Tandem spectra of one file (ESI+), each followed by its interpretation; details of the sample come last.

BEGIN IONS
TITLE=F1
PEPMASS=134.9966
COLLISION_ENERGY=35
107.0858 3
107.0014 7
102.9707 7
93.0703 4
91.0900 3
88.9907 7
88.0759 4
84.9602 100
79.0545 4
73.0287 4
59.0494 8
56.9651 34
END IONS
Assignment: Likely calcium adduct ion: CaC2H7O4+. Estimated probability 0.78. It comes off at 752 s.

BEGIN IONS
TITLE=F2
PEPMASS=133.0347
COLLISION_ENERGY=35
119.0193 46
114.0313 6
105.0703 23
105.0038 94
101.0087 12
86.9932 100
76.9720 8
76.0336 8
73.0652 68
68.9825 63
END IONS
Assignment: Likely magnesium adduct ion: MgC3H9O4+. Estimated probability 0.97. The spectrum may be mixed. It comes off at 753 s.

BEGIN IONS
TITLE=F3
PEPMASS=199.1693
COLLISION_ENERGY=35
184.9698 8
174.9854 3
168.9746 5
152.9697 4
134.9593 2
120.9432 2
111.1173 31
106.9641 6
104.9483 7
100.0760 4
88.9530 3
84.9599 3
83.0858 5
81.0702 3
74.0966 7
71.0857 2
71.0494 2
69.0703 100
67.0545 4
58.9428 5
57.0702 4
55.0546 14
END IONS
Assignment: Ion C12H23O2+, likely [M+H]+ of C12H22O2; structure open. Estimated probability 0.86. It comes off at 753 s.
Peak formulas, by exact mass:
- 111.1173 C8H15+ (C4H8O2 lost)
- 83.0858 C6H11+ (C6H12O2 lost)
- 69.0703 C5H9+ (C7H14O2 lost)
- 55.0546 C4H7+ (C8H16O2 lost)

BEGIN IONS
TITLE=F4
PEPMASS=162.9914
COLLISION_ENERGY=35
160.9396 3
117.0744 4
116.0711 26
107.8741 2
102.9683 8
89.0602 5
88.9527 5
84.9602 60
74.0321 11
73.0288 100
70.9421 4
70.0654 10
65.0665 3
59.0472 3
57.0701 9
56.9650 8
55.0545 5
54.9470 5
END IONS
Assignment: No annotation. The spectrum may be mixed. It comes off at 750 s.

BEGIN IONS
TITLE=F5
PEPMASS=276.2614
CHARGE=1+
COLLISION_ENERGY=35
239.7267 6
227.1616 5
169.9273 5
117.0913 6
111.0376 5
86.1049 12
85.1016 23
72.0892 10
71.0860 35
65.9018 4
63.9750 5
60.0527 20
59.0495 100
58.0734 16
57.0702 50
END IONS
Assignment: Ion C16H35O3+, likely [M+H]+ of C16H34O3; structure open. The selected precursor is its M+1 isotope peak. Estimated probability 0.92. It comes off at 752 s.

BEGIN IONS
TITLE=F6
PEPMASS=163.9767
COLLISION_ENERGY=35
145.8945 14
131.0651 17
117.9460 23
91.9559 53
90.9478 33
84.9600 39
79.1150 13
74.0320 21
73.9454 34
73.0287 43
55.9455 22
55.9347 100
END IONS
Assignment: Likely iron adduct ion: FeC3H8O4+. Estimated probability 0.85. It comes off at 753 s.

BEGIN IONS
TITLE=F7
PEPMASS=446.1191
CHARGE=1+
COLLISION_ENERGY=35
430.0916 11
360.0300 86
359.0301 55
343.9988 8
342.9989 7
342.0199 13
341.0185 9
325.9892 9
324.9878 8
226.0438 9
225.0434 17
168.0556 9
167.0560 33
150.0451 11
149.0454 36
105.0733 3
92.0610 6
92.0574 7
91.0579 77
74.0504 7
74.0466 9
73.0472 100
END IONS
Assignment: Reads as siloxane background ion. Estimated probability 0.95. It comes off at 752 s.

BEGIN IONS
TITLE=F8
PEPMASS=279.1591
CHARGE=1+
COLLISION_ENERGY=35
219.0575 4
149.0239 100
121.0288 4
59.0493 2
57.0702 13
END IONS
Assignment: Likely Dibutyl phthalate, CCCCOC(=O)c1ccccc1C(=O)OCCCC or a close isomer (C16H22O4, [M+H]+). Likely class: Benzene and substituted derivatives. Estimated probability 0.82. It comes off at 752 s.
Chance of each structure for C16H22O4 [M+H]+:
- Dibutyl phthalate, CCCCOC(=O)c1ccccc1C(=O)OCCCC, p=82%
- Diisobutyl phthalate, CC(C)COC(=O)c1ccccc1C(=O)OCC(C)C, p=6%
- not listed, p=12%
Peak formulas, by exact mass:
- 149.0239 C8H5O3+ (C8H18O lost)
- 121.0288 C7H5O2+ (C9H18O2 lost)
- 57.0702 C4H9+

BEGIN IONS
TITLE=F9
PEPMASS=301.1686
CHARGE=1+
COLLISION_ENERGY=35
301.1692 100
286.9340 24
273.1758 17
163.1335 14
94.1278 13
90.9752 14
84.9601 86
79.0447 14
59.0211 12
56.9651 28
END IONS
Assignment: Mass differences fit CO to 273.1758. Small ions: 163.1335 C8H19O3+. It comes off at 750 s.

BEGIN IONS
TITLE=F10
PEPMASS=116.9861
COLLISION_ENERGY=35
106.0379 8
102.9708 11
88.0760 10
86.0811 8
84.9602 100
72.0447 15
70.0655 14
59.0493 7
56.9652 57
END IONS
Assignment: Reads as inorganic or metal-containing ion. A better scan would help confirm this. Estimated probability 0.78. It comes off at 751 s.

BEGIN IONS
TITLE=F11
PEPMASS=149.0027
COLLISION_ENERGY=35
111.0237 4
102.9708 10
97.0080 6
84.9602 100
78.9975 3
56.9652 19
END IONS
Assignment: Likely calcium adduct ion: CaC5H5N2O+. Estimated probability 0.70. It comes off at 752 s.

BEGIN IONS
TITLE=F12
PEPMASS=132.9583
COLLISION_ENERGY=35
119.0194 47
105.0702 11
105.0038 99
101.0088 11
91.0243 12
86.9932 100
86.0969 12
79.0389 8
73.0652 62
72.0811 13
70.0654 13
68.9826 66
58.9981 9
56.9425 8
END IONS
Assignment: Unassigned. The spectrum may be mixed. It comes off at 752 s.

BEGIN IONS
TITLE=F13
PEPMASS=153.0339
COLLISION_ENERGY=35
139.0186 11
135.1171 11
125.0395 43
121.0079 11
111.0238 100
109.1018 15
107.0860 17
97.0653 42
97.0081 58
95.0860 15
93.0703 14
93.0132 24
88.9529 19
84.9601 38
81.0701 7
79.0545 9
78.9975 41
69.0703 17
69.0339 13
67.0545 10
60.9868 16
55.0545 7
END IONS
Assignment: Mass differences fit CO to 125.0395, C2H2O to 111.0238. Small ions: 79.0545 C6H7+. The spectrum may be mixed. It comes off at 754 s.

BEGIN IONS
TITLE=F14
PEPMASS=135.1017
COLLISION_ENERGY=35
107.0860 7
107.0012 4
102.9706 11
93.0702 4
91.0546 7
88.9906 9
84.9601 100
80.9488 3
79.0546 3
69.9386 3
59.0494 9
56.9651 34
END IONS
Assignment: Tentative composition C6H15O3+. Some main peaks are unassigned, so the spectrum may be mixed. The spectrum may be mixed. It comes off at 750 s.

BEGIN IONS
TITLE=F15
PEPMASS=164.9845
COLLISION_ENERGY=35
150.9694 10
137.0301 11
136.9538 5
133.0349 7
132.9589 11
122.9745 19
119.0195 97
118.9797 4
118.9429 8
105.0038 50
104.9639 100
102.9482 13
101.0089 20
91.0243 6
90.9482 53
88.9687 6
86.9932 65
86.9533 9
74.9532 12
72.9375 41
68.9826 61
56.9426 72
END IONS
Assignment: Reads as inorganic or metal-containing ion. Estimated probability 0.80. It comes off at 750 s.

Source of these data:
Organism: Vibrio cholerae
Instrument: Thermo Fusion Orbitrap
Material: bacterial cells
Strain: N16961 background
Method: rp pos
Sample metadata: factor: mutanat; sample source: Bacterial origin
Dataset: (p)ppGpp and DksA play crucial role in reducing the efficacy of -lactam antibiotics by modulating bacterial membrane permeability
